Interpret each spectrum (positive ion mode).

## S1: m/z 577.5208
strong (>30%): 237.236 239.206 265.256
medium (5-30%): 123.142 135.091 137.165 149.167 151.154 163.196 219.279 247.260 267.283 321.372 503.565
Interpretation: Best ion formula, uncertain: C37H69O4+. A better scan would help confirm this. Much of the strong signal is not assigned to this ion. Retention time: 21.1 min.

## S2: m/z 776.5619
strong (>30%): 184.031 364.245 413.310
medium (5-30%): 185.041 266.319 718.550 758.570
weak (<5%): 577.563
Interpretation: Best ion formula, uncertain: C45H79NO7P+. A better scan would help confirm this. Retention time: 21.0 min.

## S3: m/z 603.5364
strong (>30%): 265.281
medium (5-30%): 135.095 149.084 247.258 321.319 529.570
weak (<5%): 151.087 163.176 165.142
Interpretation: Best ion formula, uncertain: C39H71O4+. A better scan would help confirm this. Much of the strong signal is not assigned to this ion. Retention time: 21.1 min.

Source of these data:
Organism: Homo sapiens
Mass spectrometer: LTQ Orbitrap Velos
Sample metadata: strain: HEK293T; material: cells; treatment: viral protein orf8 plasmid; time: 48 h
Title: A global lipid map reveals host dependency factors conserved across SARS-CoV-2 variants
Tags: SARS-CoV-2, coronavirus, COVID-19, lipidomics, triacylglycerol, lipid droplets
